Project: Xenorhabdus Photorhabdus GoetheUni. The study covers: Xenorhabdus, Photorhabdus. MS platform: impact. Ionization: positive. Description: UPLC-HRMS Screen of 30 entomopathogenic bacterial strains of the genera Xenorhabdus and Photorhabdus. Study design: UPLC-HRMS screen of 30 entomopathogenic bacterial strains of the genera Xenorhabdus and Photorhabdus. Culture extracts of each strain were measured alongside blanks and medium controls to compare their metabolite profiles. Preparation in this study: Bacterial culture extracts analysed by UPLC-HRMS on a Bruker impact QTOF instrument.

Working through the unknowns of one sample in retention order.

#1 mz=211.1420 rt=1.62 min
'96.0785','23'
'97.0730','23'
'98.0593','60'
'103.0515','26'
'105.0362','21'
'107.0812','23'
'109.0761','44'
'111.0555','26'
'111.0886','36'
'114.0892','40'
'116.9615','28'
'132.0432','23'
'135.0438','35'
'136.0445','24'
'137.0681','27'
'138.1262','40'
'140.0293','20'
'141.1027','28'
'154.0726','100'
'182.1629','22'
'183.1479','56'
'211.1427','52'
Ion formula probably C11H19N2O2+. This scan alone may not settle the call.

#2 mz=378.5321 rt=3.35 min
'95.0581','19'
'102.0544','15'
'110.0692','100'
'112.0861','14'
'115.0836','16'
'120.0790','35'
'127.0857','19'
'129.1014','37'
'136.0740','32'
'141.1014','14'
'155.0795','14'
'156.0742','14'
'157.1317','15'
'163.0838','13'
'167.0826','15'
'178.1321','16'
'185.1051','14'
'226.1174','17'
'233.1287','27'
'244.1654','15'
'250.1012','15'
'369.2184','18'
Low-mass fragments fit 102.0544 C4H8NO2+. No formula scored well. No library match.

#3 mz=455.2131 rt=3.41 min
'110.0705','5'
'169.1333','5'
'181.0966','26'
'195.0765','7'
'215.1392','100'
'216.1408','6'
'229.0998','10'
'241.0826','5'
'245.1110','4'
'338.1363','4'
Ion C20H31N4O8+, likely [M+H]+ of C20H30N4O8; structure open. Estimated probability 0.88.
Annotated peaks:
m/z 110.0705 C5H8N3+
m/z 169.1333 C9H17N2O+
m/z 181.0966 C9H13N2O2+
m/z 241.0826 C15H13O3+
m/z 245.1110 C10H17N2O5+
Ranked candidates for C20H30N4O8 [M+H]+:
CC(C)C(NC(=O)C1CCCN1C(=O)C(CCC(=O)O)NC(=O)C1CCC(=O)N1)C(=O)O (in silico), p=0.16
something else, p=0.84

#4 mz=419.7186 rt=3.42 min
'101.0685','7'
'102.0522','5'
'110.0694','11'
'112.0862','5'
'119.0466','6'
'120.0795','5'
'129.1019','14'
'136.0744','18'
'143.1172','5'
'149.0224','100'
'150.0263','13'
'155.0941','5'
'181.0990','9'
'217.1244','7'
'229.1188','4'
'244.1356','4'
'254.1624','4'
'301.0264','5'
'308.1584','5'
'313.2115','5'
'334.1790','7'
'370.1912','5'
Low-mass fragments fit 102.0522 C4H8NO2+, 101.0685 C4H9N2O+. No formula scored well. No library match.

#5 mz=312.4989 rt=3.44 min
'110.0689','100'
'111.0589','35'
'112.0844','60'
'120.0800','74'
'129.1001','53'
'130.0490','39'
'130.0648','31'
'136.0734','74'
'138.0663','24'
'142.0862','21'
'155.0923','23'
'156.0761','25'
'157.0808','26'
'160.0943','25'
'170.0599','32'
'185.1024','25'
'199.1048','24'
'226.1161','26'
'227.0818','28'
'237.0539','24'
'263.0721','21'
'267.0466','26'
No formula scored well. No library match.

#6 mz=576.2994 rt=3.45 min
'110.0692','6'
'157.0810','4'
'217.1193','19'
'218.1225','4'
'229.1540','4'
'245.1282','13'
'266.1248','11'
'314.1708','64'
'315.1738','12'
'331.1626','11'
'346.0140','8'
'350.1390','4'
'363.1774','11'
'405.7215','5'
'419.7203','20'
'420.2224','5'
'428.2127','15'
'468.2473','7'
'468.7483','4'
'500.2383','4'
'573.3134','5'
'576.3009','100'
Ion C28H42N5O8+, likely [M+H]+ of C28H41N5O8; structure open. This scan alone may not settle the call. Estimated probability 0.71.
Annotated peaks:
m/z 110.0692 C5H8N3+
m/z 217.1193 C14H17O2+
m/z 331.1626 C18H23N2O4+
m/z 363.1774 C20H27O6+
m/z 468.2473 C26H34N3O5+ loss of C2H8N2O3
m/z 500.2383 C26H34N3O7+ loss of C2H8N2O
m/z 576.3009 C28H42N5O8+ precursor

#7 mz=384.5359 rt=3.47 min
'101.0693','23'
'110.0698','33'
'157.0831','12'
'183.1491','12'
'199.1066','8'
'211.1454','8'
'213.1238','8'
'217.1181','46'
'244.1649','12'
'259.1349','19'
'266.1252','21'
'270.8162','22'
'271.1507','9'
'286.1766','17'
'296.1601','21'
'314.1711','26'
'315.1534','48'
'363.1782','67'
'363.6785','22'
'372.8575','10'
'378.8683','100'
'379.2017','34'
Low-mass fragments fit 101.0693 C4H9N2O+. No formula scored well. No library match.

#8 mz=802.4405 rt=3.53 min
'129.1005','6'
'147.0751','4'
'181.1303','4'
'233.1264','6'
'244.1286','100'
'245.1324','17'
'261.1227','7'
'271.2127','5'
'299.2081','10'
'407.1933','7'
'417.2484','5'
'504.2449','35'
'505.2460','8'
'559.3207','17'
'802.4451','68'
[M+H]+ of C38H59N9O10; a weak lead is CC(NC(=O)C(N)CCCCN)C(=O)NC(C(=O)N1CCCC1C(=O)NC(Cc1ccc(O)cc1)C(=O)N1CCCC1C(=O)NC(CCC(N)=O)C(=O)O)C(C)C or something close to it. Class: Carboxylic acids and derivatives. Estimated probability 0.51.
Annotated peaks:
m/z 129.1005 C6H13N2O+
m/z 147.0751 C5H11N2O3+
m/z 233.1264 C13H17N2O2+
m/z 802.4451 C38H60N9O10+ precursor
Ranked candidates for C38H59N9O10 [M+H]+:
CC(NC(=O)C(N)CCCCN)C(=O)NC(C(=O)N1CCCC1C(=O)NC(Cc1ccc(O)cc1)C(=O)N1CCCC1C(=O)NC(CCC(N)=O)C(=O)O)C(C)C, p=0.51
CC(N)C(=O)NC(CCCCN)C(=O)NC(C(=O)N1CCCC1C(=O)NC(Cc1ccc(O)cc1)C(=O)N1CCCC1C(=O)NC(CCC(N)=O)C(=O)O)C(C)C (in silico), p=0.04
something else, p=0.45

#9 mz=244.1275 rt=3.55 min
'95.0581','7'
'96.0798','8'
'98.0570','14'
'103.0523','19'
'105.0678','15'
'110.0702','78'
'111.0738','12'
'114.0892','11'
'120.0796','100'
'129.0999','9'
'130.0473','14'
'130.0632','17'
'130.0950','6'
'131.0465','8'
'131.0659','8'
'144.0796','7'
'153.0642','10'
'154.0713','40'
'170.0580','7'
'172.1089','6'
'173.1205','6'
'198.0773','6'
Mass differences fit C3H9NO2 to 153.0642. Tentative formulas, best first: C10H18N3O4+ (81% of fragment height). Top candidate: [M+H]+ of C10H17N3O4. If C10H18N3O4+: peaks explained: 153.0642 C7H9N2O2+, 130.0950 C5H12N3O+, 130.0632 C9H8N+, 130.0473 C5H8NO3+, 129.0999 C6H13N2O+, 120.0796 C8H10N+, 114.0892 C6H12NO+, 110.0702 C5H8N3+, 105.0678 C8H9+, 103.0523 C8H7+, 96.0798 C6H10N+, 95.0581 C5H7N2+. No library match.

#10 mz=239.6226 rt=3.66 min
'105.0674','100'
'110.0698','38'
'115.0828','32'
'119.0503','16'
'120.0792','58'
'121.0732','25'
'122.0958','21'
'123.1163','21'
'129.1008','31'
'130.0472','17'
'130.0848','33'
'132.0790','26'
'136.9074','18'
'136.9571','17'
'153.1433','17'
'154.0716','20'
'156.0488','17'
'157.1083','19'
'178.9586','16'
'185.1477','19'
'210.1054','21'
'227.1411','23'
No formula scored well. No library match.

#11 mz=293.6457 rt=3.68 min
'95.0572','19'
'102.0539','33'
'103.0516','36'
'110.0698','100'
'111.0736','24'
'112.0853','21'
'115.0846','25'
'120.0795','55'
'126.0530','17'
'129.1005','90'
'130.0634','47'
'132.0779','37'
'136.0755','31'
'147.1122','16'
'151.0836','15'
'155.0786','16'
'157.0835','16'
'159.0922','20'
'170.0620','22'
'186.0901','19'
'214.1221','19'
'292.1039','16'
No formula scored well. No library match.

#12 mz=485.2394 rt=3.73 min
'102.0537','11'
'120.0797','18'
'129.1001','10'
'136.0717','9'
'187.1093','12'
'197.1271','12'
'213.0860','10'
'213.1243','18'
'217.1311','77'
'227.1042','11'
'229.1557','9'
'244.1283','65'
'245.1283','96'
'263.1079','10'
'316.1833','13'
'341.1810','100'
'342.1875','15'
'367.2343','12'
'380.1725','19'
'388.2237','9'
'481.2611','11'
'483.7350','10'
Low-mass fragments fit 102.0537 C4H8NO2+. No formula scored well. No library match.

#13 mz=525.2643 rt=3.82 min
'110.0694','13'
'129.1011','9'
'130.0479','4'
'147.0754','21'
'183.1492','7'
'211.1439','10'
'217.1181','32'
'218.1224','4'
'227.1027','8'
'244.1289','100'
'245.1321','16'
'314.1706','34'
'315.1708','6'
Ion formula probably C23H37N6O8+. Estimated probability 0.53.
Annotated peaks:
m/z 110.0694 C5H8N3+
m/z 129.1011 C6H13N2O+
m/z 130.0479 C5H8NO3+
m/z 147.0754 C5H11N2O3+
m/z 183.1492 C10H19N2O+

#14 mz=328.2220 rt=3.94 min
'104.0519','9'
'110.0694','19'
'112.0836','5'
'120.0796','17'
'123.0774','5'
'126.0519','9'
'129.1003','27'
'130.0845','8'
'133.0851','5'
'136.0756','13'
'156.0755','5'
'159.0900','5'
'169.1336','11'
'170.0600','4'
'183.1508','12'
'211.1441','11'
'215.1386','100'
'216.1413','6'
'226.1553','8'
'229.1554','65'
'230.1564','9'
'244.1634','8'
[M+H]+ of C16H29N3O4; a weak lead is Ile-Pro-Val, CCC(C)C(N)C(=O)N1CCCC1C(=O)NC(C(=O)O)C(C)C or something close to it. This scan alone may not settle the call. Estimated probability 0.51.
Annotated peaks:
m/z 110.0694 C5H8N3+
m/z 120.0796 C8H10N+
m/z 126.0519 C6H8NO2+
m/z 129.1003 C6H13N2O+ loss of C10H17NO3
m/z 130.0845 C6H12NO2+ loss of C10H18N2O2
m/z 136.0756 C8H10NO+ loss of C8H20N2O3
m/z 156.0755 C6H10N3O2+ loss of C10H20O2
m/z 159.0900 C10H11N2+ loss of C6H19NO4
m/z 169.1336 C9H17N2O+ loss of C7H13NO3
m/z 170.0600 C11H8NO+ loss of C5H22N2O3
m/z 211.1441 C11H19N2O2+ loss of C5H11NO2
m/z 244.1634 C11H22N3O3+ loss of C5H8O
Ranked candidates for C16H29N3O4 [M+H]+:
Leu-Pro-Val, CC(C)CC(N)C(=O)N1CCCC1C(=O)NC(C(=O)O)C(C)C, p=0.22
Ile-Pro-Val, CCC(C)C(N)C(=O)N1CCCC1C(=O)NC(C(=O)O)C(C)C, p=0.18
something else, p=0.60

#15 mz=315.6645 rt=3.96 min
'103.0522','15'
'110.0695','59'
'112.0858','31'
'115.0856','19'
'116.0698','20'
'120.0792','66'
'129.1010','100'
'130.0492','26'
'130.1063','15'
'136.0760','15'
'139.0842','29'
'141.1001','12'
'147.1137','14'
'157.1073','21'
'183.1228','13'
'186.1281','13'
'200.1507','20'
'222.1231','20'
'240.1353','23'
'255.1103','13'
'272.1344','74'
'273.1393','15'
Low-mass fragments fit 115.0856 C5H11N2O+. No formula scored well. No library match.

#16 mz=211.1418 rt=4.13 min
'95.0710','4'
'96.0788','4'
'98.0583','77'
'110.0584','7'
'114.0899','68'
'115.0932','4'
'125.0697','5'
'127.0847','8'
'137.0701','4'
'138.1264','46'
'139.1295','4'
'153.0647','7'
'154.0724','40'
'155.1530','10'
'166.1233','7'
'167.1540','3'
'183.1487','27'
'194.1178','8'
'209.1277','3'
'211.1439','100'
Tentative formulas, best first: C11H19N2O2+ (88% of fragment height). If C11H19N2O2+: fragment formulas: 194.1178 C11H16NO2+, 183.1487 C10H19N2O+, 167.1540 C10H19N2+, 155.1530 C9H19N2+, 153.0647 C7H9N2O2+, 138.1264 C9H16N+, 137.0701 C7H9N2O+, 127.0847 C6H11N2O+, 125.0697 C6H9N2O+, 114.0899 C6H12NO+, 110.0584 C6H8NO+, 98.0583 C5H8NO+, 96.0788 C6H10N+. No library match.

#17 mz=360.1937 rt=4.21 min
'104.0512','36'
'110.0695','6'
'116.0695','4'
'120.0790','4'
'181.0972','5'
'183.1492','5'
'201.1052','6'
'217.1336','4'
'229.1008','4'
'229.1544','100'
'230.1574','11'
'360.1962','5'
Ion C16H30N3O4S+, likely [M+H]+ of C16H29N3O4S; structure open. Estimated probability 0.93.
Annotated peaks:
m/z 104.0512 C4H10NS+
m/z 110.0695 C5H8N3+
m/z 116.0695 C5H10NO2+
m/z 120.0790 C8H10N+
m/z 183.1492 C10H19N2O+ loss of C6H11NO3S
m/z 201.1052 C9H17N2OS+ loss of C7H13NO3
m/z 229.1544 C11H21N2O3+ loss of C5H9NOS
Ranked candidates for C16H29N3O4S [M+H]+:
Met-Pro-Ile, CCC(C)C(NC(=O)C1CCCN1C(=O)C(N)CCSC)C(=O)O, p=0.26
Met-Pro-Leu, CSCCC(N)C(=O)N1CCCC1C(=O)NC(CC(C)C)C(=O)O, p=0.21
something else, p=0.53

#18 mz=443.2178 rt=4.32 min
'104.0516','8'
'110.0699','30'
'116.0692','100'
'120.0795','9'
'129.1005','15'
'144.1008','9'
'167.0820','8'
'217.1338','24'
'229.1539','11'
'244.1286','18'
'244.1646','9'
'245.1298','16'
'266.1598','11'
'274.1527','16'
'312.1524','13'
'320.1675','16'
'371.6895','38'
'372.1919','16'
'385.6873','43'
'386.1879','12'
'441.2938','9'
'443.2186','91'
Low-mass fragments fit 116.0692 C5H10NO2+. No formula scored well. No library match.

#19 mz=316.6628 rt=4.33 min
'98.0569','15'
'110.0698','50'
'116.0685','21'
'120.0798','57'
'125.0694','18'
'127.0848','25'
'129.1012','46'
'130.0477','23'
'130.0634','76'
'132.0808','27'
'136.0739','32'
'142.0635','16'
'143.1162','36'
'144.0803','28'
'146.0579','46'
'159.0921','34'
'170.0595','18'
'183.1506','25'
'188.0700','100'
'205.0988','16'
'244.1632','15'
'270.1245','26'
Low-mass fragments fit 116.0685 C5H10NO2+. No formula scored well. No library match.

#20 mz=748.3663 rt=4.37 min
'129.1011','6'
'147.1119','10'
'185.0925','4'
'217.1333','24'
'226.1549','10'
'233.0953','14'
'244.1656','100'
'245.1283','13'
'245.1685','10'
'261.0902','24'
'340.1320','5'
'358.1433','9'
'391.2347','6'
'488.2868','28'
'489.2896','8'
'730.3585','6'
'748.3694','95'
Likely CSCCC(NC(=O)C(N)CCC(=O)O)C(=O)N1CCCC1C(=O)NC(Cc1ccccc1)C(=O)N1CCCC1C(=O)NC(CCCCN)C(=O)O or a close isomer (C35H53N7O9S, [M+H]+). Class: Polypeptides. Estimated probability 0.75.
Annotated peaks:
m/z 129.1011 C6H13N2O+
m/z 147.1119 C6H15N2O2+
m/z 730.3585 C35H52N7O8S+ loss of H2O
m/z 748.3694 C35H54N7O9S+ precursor
Ranked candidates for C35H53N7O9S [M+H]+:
CSCCC(NC(=O)C(N)CCC(=O)O)C(=O)N1CCCC1C(=O)NC(Cc1ccccc1)C(=O)N1CCCC1C(=O)NC(CCCCN)C(=O)O, p=0.75
something else, p=0.25

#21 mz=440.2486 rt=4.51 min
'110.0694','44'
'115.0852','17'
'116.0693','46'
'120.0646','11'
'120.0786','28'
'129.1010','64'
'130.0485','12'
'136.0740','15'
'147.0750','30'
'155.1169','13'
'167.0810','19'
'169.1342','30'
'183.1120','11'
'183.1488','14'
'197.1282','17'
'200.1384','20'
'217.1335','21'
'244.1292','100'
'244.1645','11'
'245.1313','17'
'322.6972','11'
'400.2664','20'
Ion C20H34N5O6+, likely [M+H]+ of C20H33N5O6; structure open. This scan alone may not settle the call. Estimated probability 0.93.
Annotated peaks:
m/z 110.0694 C5H8N3+
m/z 115.0852 C5H11N2O+
m/z 116.0693 C5H10NO2+
m/z 120.0646 C4H10NO3+
m/z 120.0786 C8H10N+
m/z 129.1010 C6H13N2O+
m/z 130.0485 C5H8NO3+
m/z 136.0740 C8H10NO+
m/z 147.0750 C5H11N2O3+
m/z 155.1169 C8H15N2O+
m/z 167.0810 C8H11N2O2+
m/z 183.1120 C9H15N2O2+
m/z 183.1488 C10H19N2O+
m/z 197.1282 C10H17N2O2+
m/z 200.1384 C9H18N3O2+
m/z 217.1335 C13H17N2O+
Ranked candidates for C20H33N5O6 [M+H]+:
CC(C)C(NC(=O)C1CCCN1)C(=O)N1CCCC1C(=O)NC(CCC(N)=O)C(=O)O (in silico), p=0.21
something else, p=0.79

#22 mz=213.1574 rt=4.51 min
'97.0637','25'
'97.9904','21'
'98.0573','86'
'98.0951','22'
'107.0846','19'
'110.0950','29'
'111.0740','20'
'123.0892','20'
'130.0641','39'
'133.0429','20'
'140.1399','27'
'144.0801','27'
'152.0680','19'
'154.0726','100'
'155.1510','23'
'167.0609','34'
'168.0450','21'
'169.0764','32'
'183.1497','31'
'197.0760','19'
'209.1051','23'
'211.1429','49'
Ion formula probably C11H21N2O2+. This scan alone may not settle the call.
